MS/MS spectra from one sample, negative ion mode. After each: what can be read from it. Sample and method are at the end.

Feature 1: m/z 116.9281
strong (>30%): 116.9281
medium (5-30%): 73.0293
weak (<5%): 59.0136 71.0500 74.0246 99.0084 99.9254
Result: No formula scored well. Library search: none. tR 4 s. Collision energy 30.

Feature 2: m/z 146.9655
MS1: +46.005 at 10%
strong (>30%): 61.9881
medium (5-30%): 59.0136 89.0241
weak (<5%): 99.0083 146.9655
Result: No formula scored well. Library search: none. tR 5 s. Collision energy 30.

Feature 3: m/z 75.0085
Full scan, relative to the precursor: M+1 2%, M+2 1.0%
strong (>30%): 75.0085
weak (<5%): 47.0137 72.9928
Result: Composition C2H3O3-; not identified further. This scan alone may not settle the call. tR 5 s. Collision energy 30.

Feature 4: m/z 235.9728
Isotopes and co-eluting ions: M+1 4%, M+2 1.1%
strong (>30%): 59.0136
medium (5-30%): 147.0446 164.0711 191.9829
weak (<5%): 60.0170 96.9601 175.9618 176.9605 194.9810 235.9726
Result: Probably not a sample metabolite as such: salt cluster ion, C4H8NO6PK-. Estimated probability 0.97. tR 6 s. Collision energy 30.

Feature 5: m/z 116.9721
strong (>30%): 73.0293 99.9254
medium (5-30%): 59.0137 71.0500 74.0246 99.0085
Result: No formula scored well. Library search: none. The spectrum may be mixed. tR 7 s. Collision energy 30.

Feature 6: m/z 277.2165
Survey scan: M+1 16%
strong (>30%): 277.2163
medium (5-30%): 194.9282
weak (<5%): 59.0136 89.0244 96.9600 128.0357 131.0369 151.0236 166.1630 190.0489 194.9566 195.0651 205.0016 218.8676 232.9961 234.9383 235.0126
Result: Ion formula probably C18H29O2-. tR 7 s. Collision energy 30.

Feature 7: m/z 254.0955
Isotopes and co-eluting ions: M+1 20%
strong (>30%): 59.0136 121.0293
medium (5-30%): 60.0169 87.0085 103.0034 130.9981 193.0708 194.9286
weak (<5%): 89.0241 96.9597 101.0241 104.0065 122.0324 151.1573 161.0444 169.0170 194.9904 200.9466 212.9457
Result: Composition C9H17O8-; not identified further. The selected precursor is its M+1 isotope peak. Estimated probability 0.98. tR 8 s. Collision energy 30.

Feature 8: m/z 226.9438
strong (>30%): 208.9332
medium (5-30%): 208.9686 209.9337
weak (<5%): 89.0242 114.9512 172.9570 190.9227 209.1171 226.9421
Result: Reads as inorganic or metal-containing ion. Estimated probability 0.80. The spectrum may be mixed. tR 8 s. Collision energy 30.

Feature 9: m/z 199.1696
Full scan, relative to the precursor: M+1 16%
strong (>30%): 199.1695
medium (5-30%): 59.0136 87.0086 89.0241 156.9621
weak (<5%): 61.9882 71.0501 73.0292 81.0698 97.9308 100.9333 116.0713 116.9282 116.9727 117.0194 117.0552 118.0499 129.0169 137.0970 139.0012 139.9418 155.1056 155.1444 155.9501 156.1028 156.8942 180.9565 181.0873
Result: Composition C12H23O2-; not identified further. tR 8 s. Collision energy 30.

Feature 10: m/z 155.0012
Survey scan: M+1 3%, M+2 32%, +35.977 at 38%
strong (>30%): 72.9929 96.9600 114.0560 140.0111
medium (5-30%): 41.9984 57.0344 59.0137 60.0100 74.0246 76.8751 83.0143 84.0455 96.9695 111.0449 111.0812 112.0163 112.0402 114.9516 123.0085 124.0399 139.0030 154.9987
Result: Low-mass fragments fit 59.0137 C2H3O2-, 57.0344 C3H5O-. No formula scored well. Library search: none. tR 8 s. Collision energy 30.

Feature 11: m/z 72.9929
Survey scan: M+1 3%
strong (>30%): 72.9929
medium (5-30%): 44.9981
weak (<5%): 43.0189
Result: [M-H]- of C2H2O3; best candidate, uncertain: glyoxylate, O=CC(=O)O. Estimated probability 0.64. tR 9 s. Collision energy 30.
Chance of each structure for C2H2O3 [M-H]-: glyoxylate, O=CC(=O)O 64%; 2,4-dioxabicyclo[1.1.0]butan-1-ol, OC12OC1O2 5%; 3-hydroxyoxiran-2-one, O=C1OC1O 5%; something else 26%
Peaks: m/z 44.9981 CHO2- (CO lost); m/z 72.9929 C2HO3- (precursor)

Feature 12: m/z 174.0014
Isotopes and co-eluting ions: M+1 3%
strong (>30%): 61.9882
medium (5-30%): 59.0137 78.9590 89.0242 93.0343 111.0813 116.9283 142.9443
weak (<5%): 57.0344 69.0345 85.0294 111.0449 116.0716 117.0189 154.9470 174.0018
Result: No formula scored well. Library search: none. tR 9 s. Collision energy 30.

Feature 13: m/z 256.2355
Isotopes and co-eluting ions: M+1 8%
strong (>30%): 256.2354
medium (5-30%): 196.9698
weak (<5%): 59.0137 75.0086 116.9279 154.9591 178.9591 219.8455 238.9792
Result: Composition C16H31O2-; not identified further. The selected precursor is its M+1 isotope peak. tR 9 s. Collision energy 30.

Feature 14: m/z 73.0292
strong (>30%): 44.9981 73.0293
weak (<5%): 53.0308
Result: Composition C3H5O2-; not identified further. This scan alone may not settle the call. Estimated probability 0.98. The spectrum may be mixed. tR 10 s. Collision energy 30.
Chance of each structure: propionate, CCC(=O)O as [M-H]- 31%; Hydroxyacetone, CC(=O)CO as [M-H]- 3%; Glycerol, OCC(O)CO as [M-H-H2O]- 3%; something else 63%
Peaks: m/z 44.9981 CHO2- (C2H4 lost); m/z 73.0293 C3H5O2- (precursor)

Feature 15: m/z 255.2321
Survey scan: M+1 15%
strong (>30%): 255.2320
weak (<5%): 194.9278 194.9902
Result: Ion formula probably C16H31O2-. This scan alone may not settle the call. tR 11 s. Collision energy 30.

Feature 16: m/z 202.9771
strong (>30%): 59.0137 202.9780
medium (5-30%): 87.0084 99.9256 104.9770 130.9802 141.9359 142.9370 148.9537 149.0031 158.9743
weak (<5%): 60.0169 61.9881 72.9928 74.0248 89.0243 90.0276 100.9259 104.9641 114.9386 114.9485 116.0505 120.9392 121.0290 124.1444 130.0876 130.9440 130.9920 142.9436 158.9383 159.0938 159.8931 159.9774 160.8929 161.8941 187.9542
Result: Low-mass fragments fit 87.0084 C3H3O3-, 72.9928 C2HO3-. No formula scored well. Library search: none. The spectrum may be mixed. tR 11 s. Collision energy 30.

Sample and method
Organism or sample type: Medicago sativa (alfalfa silage)
Mass spectrometer: Thermo Orbitrap Exploris 120
Method: negative mode
Material: alfalfa silage
Treatment: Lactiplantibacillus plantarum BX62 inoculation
Run details: chromatography: Reversed phase; Phenomenex Kinetex HILIC (50 x 2.1 mm, 2.6 μm); sample source: BX62 Silage; factor: BX62 inoculation
Dataset: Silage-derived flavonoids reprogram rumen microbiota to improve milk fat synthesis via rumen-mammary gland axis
